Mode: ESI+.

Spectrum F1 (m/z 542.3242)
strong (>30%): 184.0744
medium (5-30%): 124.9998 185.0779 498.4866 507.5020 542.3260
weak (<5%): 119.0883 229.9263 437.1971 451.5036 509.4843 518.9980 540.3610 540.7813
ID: Tentatively the lipid LPC 20:5 (C28H48NO7P, [M+H]+). Eluted at 7.7 min.
Peaks:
m/z 542.3260 C28H49NO7P+ precursor
m/z 184.0744 C5H15NO4P+
m/z 124.9998 C2H6O4P+

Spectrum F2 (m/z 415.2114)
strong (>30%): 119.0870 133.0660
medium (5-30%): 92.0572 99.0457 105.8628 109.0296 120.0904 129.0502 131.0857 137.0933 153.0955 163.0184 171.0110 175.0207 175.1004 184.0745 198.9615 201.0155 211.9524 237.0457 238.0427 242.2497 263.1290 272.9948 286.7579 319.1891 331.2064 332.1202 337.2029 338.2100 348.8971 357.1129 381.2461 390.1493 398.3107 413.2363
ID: Ion formula probably C24H31O6+. Eluted at 7.9 min.
Peaks:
m/z 263.1290 C15H19O4+ (C9H12O2 lost)
m/z 184.0745 C9H12O4+•
m/z 133.0660 C9H9O+
m/z 131.0857 C10H11+
m/z 119.0870 C9H11+
m/z 109.0296 C6H5O2+
Possible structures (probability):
Schizandrin, COc1cc2c(c(OC)c1OC)-c1c(cc(OC)c(OC)c1OC)CC(C)(O)C(C)C2 as [M+H-H2O]+, p=26%
Dimethyldibenzylidene sorbitol, Cc1ccc(C2OC3COC(c4ccc(C)c(C)c4)OC3C(C(O)CO)O2)cc1C as [M+H]+, p=7%
CCc1ccc(C2OC3COC(c4ccc(CC)cc4)OC3C(C(O)CO)O2)cc1 as [M+H]+, p=5%
Cc1ccc(C2OC3COC(c4ccc(C)cc4C)OC3C(C(O)CO)O2)c(C)c1 as [M+H]+, p=4%
not listed, p=58%

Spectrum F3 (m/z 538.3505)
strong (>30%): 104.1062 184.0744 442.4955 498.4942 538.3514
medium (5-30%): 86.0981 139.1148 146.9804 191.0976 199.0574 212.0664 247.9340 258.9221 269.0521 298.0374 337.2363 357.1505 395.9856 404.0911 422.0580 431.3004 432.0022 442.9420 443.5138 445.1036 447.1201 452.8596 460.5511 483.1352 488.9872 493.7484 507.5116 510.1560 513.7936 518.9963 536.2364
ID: The ion is C26H53NO8P+. Much of the strong signal is not assigned to this ion. Eluted at 7.6 min.

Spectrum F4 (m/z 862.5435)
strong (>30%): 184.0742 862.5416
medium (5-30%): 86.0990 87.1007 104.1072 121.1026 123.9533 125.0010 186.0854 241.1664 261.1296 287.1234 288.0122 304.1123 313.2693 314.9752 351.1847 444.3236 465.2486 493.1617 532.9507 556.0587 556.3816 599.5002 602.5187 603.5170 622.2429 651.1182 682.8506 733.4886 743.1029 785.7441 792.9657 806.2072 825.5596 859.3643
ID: Ion formula probably C44H81NO13P+. Eluted at 7.9 min.
Peaks:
m/z 862.5416 C44H81NO13P+ precursor
m/z 602.5187 C38H68NO4+
m/z 556.3816 C30H55NO6P+
m/z 314.9752 C7H8O12P+
m/z 288.0122 C6H11NO10P+
m/z 261.1296 C19H17O+
m/z 184.0742 C5H15NO4P+
m/z 125.0010 C2H6O4P+
m/z 121.1026 C9H13+

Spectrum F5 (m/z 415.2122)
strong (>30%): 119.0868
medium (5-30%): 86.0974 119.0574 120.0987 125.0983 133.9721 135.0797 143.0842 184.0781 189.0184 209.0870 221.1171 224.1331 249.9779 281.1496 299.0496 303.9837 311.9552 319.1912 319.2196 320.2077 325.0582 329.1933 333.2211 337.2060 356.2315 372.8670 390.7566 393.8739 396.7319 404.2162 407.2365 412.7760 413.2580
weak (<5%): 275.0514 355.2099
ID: Ion formula probably C24H31O6+. Eluted at 7.9 min.
Peaks:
m/z 319.1912 C19H27O4+ (C5H4O2 lost)
m/z 119.0868 C9H11+
Possible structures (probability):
Dimethyldibenzylidene sorbitol, Cc1ccc(C2OC3COC(c4ccc(C)c(C)c4)OC3C(C(O)CO)O2)cc1C as [M+H]+, p=21%
Schizandrin, COc1cc2c(c(OC)c1OC)-c1c(cc(OC)c(OC)c1OC)CC(C)(O)C(C)C2 as [M+H-H2O]+, p=17%
CCc1ccc(C2OC3COC(c4ccc(CC)cc4)OC3C(C(O)CO)O2)cc1 as [M+H]+, p=14%
not listed, p=48%

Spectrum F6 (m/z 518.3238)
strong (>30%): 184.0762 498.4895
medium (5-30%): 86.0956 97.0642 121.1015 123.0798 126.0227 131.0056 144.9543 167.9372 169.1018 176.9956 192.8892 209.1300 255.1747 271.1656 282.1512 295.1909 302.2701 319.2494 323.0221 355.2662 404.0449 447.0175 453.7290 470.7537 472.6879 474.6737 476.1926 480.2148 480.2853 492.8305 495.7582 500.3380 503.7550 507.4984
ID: Ion formula probably C26H49NO7P+. Eluted at 7.6 min.

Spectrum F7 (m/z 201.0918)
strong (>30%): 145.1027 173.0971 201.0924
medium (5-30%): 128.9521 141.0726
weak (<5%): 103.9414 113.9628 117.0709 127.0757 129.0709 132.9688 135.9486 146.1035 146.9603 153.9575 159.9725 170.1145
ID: Ion formula probably C13H13O2+. This scan alone may not settle the call. Eluted at 7.8 min.
Peaks:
m/z 201.0924 C13H13O2+ precursor
m/z 173.0971 C12H13O+ (CO lost)
m/z 145.1027 C11H13+ (C2O2 lost)
m/z 129.0709 C10H9+ (C3H4O2 lost)

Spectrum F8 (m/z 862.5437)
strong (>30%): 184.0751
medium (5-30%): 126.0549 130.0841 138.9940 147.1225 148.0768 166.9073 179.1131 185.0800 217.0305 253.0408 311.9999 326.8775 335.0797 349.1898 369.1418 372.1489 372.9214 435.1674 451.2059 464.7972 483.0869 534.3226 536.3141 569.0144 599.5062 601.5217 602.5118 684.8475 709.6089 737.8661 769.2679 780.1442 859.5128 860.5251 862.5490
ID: Ion formula probably C44H81NO13P+. Eluted at 7.8 min.
Peaks:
m/z 862.5490 C44H81NO13P+ precursor
m/z 601.5217 C39H69O4+
m/z 599.5062 C39H67O4+
m/z 534.3226 C26H49NO8P+
m/z 335.0797 C16H15O8+
m/z 184.0751 C5H15NO4P+

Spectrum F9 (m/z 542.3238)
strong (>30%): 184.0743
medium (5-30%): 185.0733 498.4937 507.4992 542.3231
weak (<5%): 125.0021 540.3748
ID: Tentatively the lipid LPC 20:5 (C28H48NO7P, [M+H]+). This scan alone may not settle the call. Eluted at 7.6 min.
Peaks:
m/z 184.0743 C5H15NO4P+

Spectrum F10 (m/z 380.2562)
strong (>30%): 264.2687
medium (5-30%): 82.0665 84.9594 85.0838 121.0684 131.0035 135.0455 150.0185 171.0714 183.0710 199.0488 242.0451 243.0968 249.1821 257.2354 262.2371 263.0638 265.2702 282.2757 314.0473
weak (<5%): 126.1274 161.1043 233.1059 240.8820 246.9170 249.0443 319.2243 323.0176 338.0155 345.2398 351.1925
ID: The ion is C18H39NO5P+. Much of the strong signal is not assigned to this ion. Eluted at 7.6 min.

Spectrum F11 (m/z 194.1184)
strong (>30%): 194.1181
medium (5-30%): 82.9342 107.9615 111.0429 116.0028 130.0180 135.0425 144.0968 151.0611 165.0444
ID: Ion formula probably C11H16NO2+. This scan alone may not settle the call. Eluted at 7.6 min.

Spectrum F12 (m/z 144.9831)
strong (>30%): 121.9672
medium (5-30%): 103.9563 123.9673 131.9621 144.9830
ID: Reads as inorganic or metal-containing ion. This scan alone may not settle the call. Eluted at 7.9 min.

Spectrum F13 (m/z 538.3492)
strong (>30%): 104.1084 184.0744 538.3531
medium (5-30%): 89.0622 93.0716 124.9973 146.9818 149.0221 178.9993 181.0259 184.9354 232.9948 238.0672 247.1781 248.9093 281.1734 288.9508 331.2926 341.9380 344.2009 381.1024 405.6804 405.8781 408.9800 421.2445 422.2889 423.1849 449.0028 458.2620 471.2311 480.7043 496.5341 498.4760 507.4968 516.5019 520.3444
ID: Tentatively the lipid LPC 18:1;O (C26H52NO8P, [M+H]+). Eluted at 7.6 min.
Peaks:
m/z 538.3531 C26H53NO8P+ precursor
m/z 520.3444 C26H51NO7P+ (H2O lost)
m/z 184.0744 C5H15NO4P+
m/z 104.1084 C5H14NO+

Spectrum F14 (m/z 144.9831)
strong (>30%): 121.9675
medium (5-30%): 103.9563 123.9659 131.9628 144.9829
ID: Ion formula probably C5H2N2NaS+. The call may need more than this one scan. Much of the strong signal is not assigned to this ion. Eluted at 7.8 min.

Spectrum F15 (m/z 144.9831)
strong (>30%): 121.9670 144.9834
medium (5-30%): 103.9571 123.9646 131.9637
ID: Ion formula probably C5H2N2NaS+. The call may need more than this one scan. Much of the strong signal is not assigned to this ion. Eluted at 7.9 min.

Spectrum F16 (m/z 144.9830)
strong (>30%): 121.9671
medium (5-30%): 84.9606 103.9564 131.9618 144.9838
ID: Reads as inorganic or metal-containing ion. This scan alone may not settle the call. Eluted at 7.8 min.

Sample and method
Organism or sample type: Mus musculus
Mass spectrometer: maXis 4G
Study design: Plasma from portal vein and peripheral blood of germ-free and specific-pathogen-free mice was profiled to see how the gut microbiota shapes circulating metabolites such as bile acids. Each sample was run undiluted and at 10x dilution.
Extract: methanol
Setting: specific-pathogen-free
Material: portal vein blood plasma
Dose: undiluted
Project: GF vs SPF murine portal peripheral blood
